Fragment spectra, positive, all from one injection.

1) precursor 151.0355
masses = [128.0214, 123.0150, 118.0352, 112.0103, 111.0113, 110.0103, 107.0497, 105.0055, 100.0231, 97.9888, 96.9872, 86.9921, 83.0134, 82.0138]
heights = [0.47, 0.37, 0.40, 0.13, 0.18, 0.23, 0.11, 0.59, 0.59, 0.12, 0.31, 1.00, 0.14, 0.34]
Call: Fragments with one fitting formula: 83.0134 C4H3O2+. RT = 0.2 min

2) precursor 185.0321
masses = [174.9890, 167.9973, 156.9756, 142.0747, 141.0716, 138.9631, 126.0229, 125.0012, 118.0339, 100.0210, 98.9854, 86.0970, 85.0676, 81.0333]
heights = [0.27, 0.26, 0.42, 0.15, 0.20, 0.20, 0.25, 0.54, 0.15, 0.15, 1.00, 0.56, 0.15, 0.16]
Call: Ion formula probably C5H10KN2O3+. This ion alone may not settle the call. RT = 0.4 min

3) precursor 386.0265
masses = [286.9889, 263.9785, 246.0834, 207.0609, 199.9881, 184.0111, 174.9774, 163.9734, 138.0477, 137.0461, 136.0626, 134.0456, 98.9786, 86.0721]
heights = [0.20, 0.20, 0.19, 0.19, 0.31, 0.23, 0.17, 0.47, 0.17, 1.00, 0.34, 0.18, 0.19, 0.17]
ann = ["", "C4H8KN3O6P+", "", "", "C5H8KNO3P+", "", "", "", "", "C5H5N4O+", "", "", "", "C3H8N3+"]
Call: Tentatively adenosine 5'-monophosphate, Nc1ncnc2c1ncn2C1OC(COP(=O)(O)O)C(O)C1O (C10H14N5O7P, [M+K]+). (p = 0.56). RT = 0.4 min

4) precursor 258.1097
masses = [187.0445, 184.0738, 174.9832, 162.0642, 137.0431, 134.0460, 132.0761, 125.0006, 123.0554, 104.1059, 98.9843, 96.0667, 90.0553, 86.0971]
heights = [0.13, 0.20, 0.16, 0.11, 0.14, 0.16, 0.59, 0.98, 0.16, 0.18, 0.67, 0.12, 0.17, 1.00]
ann = ["", "C5H15NO4P+", "", "", "", "", "", "C2H6O4P+", "", "", "H4O4P+", "", "C3H8NO2+", "C5H12N+"]
Call: Ion formula probably C8H21NO6P+. (p = 0.84). RT = 0.5 min

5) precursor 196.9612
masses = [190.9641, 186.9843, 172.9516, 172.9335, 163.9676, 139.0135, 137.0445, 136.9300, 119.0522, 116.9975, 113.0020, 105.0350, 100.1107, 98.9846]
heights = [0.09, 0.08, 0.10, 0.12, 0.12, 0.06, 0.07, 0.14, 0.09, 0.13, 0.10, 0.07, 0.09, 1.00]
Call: Reads as inorganic or metal-containing ion. (p = 0.80). RT = 0.6 min

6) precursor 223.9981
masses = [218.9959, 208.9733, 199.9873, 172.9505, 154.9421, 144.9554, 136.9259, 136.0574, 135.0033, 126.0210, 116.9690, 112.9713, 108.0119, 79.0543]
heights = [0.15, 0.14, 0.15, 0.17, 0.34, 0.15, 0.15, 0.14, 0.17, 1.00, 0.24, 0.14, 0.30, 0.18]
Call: Precursor loses H3PO4 to 126.0210. RT = 0.6 min

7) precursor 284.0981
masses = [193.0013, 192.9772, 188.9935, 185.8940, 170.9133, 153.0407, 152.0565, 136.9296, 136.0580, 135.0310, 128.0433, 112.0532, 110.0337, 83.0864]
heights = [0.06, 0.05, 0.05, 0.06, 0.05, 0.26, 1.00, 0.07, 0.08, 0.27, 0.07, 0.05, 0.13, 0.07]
ann = ["", "", "", "", "", "C5H5N4O2+", "C5H6N5O+", "", "", "C5H3N4O+", "", "", "", "C6H11+"]
Call: Tentatively Guanosine, Nc1nc2c(ncn2C2OC(CO)C(O)C2O)c(=O)[nH]1 or a related isomer (C10H13N5O5, [M+H]+). (p = 0.56). RT = 0.7 min.
Candidates for C10H13N5O5 [M+H]+, with the chance of each: Guanosine, Nc1nc2c(ncn2C2OC(CO)C(O)C2O)c(=O)[nH]1 0.10 | 7-beta-Ribofuranosylguanine, Nc1nc2ncn(C3OC(CO)C(O)C3O)c2c(=O)[nH]1 0.04 | none of these 0.86

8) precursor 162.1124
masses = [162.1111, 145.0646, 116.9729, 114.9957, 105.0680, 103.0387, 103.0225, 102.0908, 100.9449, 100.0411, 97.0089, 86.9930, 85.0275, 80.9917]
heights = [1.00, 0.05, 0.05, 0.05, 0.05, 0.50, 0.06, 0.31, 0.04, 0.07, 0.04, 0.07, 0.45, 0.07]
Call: Precursor loses C3H9N to 103.0387, C2H4O2 to 102.0908. Fragments with one fitting formula: 103.0387 C4H7O3+. RT = 0.7 min

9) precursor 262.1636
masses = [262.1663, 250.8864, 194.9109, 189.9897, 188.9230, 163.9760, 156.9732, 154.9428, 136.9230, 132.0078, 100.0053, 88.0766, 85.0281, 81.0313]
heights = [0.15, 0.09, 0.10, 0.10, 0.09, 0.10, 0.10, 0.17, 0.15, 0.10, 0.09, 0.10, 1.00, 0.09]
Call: Fragments with one fitting formula: 85.0281 C4H5O2+. RT = 0.7 min

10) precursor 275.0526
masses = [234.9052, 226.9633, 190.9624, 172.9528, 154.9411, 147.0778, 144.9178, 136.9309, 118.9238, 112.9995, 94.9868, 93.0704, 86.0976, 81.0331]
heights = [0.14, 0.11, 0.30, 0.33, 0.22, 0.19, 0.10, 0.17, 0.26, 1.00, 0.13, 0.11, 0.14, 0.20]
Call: Precursor loses C6H10O5 to 112.9995. Fragments with one fitting formula: 93.0704 C7H9+. RT = 0.8 min

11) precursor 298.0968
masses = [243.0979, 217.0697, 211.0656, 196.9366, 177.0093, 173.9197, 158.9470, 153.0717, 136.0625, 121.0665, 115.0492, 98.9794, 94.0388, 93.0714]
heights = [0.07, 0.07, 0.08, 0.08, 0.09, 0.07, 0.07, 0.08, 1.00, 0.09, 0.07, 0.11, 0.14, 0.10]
ann = ["", "", "C8H11N4OS+", "", "", "", "", "", "C5H6N5+", "", "", "", "", ""]
Call: Tentatively 5'-methylthioadenosine, CSCC1OC(n2cnc3c(N)ncnc32)C(O)C1O (C11H15N5O3S, [M+H]+). This scan alone may not settle the call. (p = 0.54). RT = 1.4 min.
Candidates for C11H15N5O3S [M+H]+, with the chance of each: 5'-methylthioadenosine, CSCC1OC(n2cnc3c(N)ncnc32)C(O)C1O 0.54 | CSC1C(O)C(CO)OC1n1cnc2c(N)ncnc21 0.05 | 2-(6-aminopurin-9-yl)-5-(2-sulfanylethyl)oxolane-3,4-diol, Nc1ncnc2c1ncn2C1OC(CCS)C(O)C1O 0.03 | none of these 0.38

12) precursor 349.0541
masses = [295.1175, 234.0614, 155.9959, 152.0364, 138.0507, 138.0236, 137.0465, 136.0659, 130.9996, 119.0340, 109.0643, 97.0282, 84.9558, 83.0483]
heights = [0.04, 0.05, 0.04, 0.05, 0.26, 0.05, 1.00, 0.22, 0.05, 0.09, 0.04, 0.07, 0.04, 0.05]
ann = ["", "", "", "", "", "", "C5H5N4O+", "", "", "C4H7O4+", "", "C5H5O2+", "", ""]
Call: Tentatively Inosine-5'-monophosphate, O=c1nc[nH]c2c1ncn2C1OC(COP(=O)(O)O)C(O)C1O (C10H13N4O8P, [M+H]+). Class: Purine nucleotides. (p = 0.64). RT = 1.5 min.
Candidates for C10H13N4O8P [M+H]+, with the chance of each: Inosine-5'-monophosphate, O=c1nc[nH]c2c1ncn2C1OC(COP(=O)(O)O)C(O)C1O 0.64 | none of these 0.36

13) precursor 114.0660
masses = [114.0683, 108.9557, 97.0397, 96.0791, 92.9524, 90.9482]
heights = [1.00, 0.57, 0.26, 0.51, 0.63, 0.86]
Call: Ion formula probably C4H8N3O+. This ion alone may not settle the call. RT = 1.5 min

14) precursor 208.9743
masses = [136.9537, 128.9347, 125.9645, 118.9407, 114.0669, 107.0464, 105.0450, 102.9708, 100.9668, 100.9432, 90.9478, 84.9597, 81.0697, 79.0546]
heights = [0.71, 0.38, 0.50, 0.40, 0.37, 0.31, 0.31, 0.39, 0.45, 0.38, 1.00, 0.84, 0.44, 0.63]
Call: Unknown. RT = 1.6 min

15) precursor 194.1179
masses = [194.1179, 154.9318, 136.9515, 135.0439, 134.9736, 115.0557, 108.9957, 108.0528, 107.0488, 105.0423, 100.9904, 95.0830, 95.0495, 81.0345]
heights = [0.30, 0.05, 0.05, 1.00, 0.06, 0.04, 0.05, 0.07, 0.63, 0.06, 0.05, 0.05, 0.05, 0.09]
ann = ["C11H16NO2+ (precursor)", "", "", "C8H7O2+", "", "", "", "", "C7H7O+", "", "", "", "C6H7O+", "C5H5O+"]
Call: The ion is C11H16NO2+. This scan alone may not settle the call. (p = 0.98). RT = 2.2 min

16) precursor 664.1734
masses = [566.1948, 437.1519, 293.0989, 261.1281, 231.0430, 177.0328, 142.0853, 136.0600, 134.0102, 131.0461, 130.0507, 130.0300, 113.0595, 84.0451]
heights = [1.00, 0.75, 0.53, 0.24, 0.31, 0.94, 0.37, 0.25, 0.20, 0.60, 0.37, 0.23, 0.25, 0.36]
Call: Fragments with one fitting formula: 113.0595 C6H9O2+. RT = 2.3 min

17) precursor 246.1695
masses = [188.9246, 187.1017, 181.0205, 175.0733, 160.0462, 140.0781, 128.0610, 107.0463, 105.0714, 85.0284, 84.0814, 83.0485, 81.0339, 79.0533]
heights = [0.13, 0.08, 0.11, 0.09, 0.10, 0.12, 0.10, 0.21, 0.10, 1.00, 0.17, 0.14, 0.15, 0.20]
ann = ["", "", "", "", "", "", "", "", "", "C4H5O2+", "C5H10N+", "C5H7O+", "C5H5O+", "C6H7+"]
Call: The ion is C12H24NO4+. This scan alone may not settle the call. (p = 0.96). RT = 2.4 min

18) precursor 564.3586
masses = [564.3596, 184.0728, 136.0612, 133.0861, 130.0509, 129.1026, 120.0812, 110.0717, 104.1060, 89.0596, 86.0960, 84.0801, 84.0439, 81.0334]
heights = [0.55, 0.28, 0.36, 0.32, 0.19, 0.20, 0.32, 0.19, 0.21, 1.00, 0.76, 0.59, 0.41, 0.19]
ann = ["C24H54NO13+ (precursor)", "C9H12O4+•", "", "C6H13O3+", "", "", "", "", "", "C4H9O2+", "", "", "", "C5H5O+"]
Call: Ion formula probably C24H54NO13+. (p = 0.58). RT = 2.4 min

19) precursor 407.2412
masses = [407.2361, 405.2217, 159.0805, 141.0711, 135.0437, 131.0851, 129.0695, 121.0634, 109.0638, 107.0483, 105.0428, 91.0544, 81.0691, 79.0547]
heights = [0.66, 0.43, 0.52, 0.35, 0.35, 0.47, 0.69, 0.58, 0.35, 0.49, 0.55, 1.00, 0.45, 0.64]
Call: Fragments with one fitting formula: 131.0851 C10H11+, 129.0695 C10H9+, 91.0544 C7H7+, 79.0547 C6H7+. Often a marker: 91.0544 (benzyl or tropylium); isomers are possible. RT = 2.8 min

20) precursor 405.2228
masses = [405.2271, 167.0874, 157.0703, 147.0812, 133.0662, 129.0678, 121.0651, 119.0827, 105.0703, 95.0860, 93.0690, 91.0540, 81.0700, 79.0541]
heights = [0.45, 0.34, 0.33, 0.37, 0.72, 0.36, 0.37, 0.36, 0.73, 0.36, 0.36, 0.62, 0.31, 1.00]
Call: Fragments with one fitting formula: 121.0651 C8H9O+, 105.0703 C8H9+, 95.0860 C7H11+, 91.0540 C7H7+, 81.0700 C6H9+, 79.0541 C6H7+. Often a marker: 91.0540 (benzyl or tropylium); isomers are possible. RT = 2.9 min

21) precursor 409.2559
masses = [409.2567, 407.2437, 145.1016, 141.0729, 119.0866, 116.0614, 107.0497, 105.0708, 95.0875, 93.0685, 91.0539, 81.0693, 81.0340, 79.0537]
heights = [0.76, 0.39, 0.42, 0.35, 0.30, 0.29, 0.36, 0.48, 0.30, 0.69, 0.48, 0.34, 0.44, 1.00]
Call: Fragments with one fitting formula: 145.1016 C11H13+, 107.0497 C7H7O+, 91.0539 C7H7+, 81.0340 C5H5O+, 79.0537 C6H7+. Often a marker: 91.0539 (benzyl or tropylium); isomers are possible. RT = 3.0 min

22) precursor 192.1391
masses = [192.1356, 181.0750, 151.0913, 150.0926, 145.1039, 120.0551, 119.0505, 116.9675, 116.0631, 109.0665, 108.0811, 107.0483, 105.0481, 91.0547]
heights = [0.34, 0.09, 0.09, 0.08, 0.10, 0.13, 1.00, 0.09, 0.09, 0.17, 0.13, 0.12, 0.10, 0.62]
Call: The ion is C12H18NO+. This scan alone may not settle the call. RT = 3.0 min

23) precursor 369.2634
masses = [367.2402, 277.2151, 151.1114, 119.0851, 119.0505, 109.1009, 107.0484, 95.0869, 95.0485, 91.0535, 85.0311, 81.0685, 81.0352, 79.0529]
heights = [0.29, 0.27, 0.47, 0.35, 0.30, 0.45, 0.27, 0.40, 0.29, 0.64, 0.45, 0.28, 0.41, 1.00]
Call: Ion formula probably C21H37O5+. RT = 3.1 min

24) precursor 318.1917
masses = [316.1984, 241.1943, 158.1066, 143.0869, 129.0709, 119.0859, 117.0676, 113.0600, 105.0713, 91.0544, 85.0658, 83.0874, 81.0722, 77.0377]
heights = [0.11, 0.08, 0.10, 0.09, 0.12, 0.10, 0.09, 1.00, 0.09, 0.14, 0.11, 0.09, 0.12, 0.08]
ann = ["", "", "", "", "C10H9+", "C9H11+", "", "C6H9O2+", "", "C7H7+", "C5H9O+", "", "", "C6H5+"]
Call: Ion formula probably C15H28NO6+. (p = 0.53). RT = 3.1 min

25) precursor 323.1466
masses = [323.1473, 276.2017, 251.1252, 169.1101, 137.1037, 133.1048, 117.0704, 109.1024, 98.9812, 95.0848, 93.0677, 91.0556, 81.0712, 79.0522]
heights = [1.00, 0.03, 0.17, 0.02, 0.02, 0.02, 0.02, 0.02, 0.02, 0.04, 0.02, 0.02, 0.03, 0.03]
ann = ["C15H24NaO6+ (precursor)", "", "C12H20NaO4+", "", "", "", "C9H9+", "", "", "C7H11+", "", "", "", ""]
Call: Ion formula probably C15H24NaO6+. (p = 0.89). RT = 3.2 min

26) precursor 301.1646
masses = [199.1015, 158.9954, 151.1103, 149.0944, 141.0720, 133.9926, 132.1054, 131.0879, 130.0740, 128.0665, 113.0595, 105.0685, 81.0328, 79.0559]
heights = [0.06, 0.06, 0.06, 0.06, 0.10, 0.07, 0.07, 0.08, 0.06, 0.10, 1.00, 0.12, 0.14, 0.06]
ann = ["", "", "", "", "", "", "", "", "", "", "C6H9O2+", "", "C5H5O+", ""]
Call: Ion C15H25O6+, likely [M+H]+ of C15H24O6; structure open. (p = 0.77). RT = 3.2 min.
Candidates for C15H24O6 [M+H]+, with the chance of each: 2-[2-(2-prop-2-enoyloxypropoxy)propoxy]propyl prop-2-enoate, C=CC(=O)OCC(C)OCC(C)OCC(C)OC(=O)C=C 0.32 | C=CC(=O)OC(C)COCC(C)OCC(C)OC(=O)C=C 0.03 | none of these 0.65

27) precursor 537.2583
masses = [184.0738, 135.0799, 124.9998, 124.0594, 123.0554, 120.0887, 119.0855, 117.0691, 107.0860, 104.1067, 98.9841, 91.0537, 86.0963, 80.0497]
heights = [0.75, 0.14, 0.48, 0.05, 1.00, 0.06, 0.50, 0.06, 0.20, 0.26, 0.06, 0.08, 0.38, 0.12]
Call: Fragments with one fitting formula: 123.0554 C6H7N2O+, 119.0855 C9H11+, 107.0860 C8H11+, 104.1067 C5H14NO+, 91.0537 C7H7+, 86.0963 C5H12N+, 80.0497 C5H6N+. Often a marker: 104.1067 (choline); isomers are possible. RT = 3.2 min

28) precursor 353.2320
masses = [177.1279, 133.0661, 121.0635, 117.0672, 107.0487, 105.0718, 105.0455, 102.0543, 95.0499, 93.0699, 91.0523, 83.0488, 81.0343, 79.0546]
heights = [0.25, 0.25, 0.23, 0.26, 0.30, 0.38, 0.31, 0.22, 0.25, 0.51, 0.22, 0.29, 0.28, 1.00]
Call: The ion is C20H33O5+. Some main peaks are unassigned, so the spectrum may be mixed. RT = 3.3 min

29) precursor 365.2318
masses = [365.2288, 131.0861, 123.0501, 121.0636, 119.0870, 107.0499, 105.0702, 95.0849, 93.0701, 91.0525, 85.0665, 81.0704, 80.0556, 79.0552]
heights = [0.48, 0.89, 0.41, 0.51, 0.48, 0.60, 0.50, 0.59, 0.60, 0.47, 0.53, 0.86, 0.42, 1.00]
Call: Fragments with one fitting formula: 131.0861 C10H11+, 105.0702 C8H9+, 93.0701 C7H9+, 81.0704 C6H9+. RT = 3.3 min

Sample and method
Species: Mus musculus
Mass spectrometer: maXis
Health: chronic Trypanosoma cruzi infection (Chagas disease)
Material: heart tissue
Data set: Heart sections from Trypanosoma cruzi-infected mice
